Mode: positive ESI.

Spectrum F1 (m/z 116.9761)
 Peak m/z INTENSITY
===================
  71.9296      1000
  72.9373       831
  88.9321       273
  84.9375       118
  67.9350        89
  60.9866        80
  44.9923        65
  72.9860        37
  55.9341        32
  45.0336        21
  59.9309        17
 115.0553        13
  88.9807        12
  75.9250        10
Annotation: Likely inorganic or metal-containing ion.

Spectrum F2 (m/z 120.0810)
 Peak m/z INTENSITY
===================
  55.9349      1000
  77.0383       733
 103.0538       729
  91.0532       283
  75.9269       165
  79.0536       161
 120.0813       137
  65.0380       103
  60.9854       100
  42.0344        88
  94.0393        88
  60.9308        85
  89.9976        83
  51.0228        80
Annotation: Ion formula probably C8H10N+.
Assigned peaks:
- 42.0344: C2H4N+ loss of C6H6
- 51.0228: C4H3+ loss of C4H7N
- 65.0380: C5H5+ loss of C3H5N
- 77.0383: C6H5+ loss of C2H5N
- 79.0536: C6H7+ loss of C2H3N
- 91.0532: C7H7+ loss of CH3N
- 103.0538: C8H7+ loss of NH3
- 120.0813: C8H10N+ (precursor)

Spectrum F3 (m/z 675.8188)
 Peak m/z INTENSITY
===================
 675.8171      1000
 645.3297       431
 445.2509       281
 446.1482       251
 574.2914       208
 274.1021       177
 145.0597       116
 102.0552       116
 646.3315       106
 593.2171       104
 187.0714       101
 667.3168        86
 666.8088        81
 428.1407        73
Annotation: Small ions: 145.0597 C5H9N2O3+, 102.0552 C4H8NO2+.

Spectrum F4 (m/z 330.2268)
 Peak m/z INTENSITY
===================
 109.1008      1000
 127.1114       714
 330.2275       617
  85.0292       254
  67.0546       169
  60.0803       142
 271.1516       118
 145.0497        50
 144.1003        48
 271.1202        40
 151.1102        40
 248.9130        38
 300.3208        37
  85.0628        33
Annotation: Neutral losses: C3H9N to 271.1516. Formula candidates: C17H32NO5+ (score 0.54, explains 47%). If right, neutral C17H31NO5, [M+H]+. Assuming C17H32NO5+: fragment formulas: 145.0497 C6H9O4+, 127.1114 C8H15O+, 109.1008 C8H13+, 85.0292 C4H5O2+, 67.0546 C5H7+, 60.0803 C3H10N+.

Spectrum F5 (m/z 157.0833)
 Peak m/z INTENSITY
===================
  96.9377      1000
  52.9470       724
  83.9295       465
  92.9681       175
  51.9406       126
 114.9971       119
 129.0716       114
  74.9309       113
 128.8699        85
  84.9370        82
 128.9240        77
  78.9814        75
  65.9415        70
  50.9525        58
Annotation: Likely inorganic or metal-containing ion.

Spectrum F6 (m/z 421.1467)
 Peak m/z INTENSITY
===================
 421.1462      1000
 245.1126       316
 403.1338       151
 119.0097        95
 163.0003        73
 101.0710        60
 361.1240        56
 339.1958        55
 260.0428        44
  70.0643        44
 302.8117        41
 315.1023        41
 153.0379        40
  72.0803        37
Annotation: Neutral losses: C2H4O2 to 361.1240. Small ions: 101.0710 C4H9N2O+, 72.0803 C4H10N+, 70.0643 C4H8N+.

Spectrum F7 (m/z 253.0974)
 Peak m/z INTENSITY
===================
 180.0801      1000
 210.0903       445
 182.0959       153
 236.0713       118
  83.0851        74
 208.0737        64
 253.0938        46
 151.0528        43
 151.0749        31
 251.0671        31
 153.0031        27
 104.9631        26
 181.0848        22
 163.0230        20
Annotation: [M+H]+ of C15H12N2O2; best candidate, uncertain: Oxcarbazepine, NC(=O)N1c2ccccc2CC(=O)c2ccccc21.
Possible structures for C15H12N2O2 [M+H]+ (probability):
- Oxcarbazepine, NC(=O)N1c2ccccc2CC(=O)c2ccccc21 60%
- Carbamazepine-10,11-epoxide, NC(=O)N1c2ccccc2C2OC2c2ccccc21 19%
- other 21%
Assigned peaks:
- 180.0801: C13H10N+ loss of C2H3NO2
- 182.0959: C13H12N+ loss of C2HNO2
- 210.0903: C14H12NO+ loss of HNCO
- 253.0938: C15H13N2O2+ (precursor)

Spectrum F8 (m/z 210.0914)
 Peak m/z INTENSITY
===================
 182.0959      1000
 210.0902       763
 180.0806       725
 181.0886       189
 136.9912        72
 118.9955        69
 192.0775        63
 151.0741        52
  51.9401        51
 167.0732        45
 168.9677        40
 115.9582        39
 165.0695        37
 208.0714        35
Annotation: Ion C14H12NO+, likely [M+H]+ of C14H11NO; structure open.
Possible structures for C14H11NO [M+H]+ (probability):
- 9,10-dihydroacridine-9-carbaldehyde, O=CC1c2ccccc2Nc2ccccc21 13%
- 6,11-dihydrobenzo[b][1]benzazepin-5-one, O=C1Cc2ccccc2Nc2ccccc21 3%
- other 84%
Assigned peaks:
- 180.0806: C13H10N+ loss of CH2O
- 181.0886: C13H11N+•
- 182.0959: C13H12N+ loss of CO
- 210.0902: C14H12NO+ (precursor)

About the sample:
Sample origin: Homo sapiens
Mass spectrometer: 6545 Q-TOF LC/MS
Study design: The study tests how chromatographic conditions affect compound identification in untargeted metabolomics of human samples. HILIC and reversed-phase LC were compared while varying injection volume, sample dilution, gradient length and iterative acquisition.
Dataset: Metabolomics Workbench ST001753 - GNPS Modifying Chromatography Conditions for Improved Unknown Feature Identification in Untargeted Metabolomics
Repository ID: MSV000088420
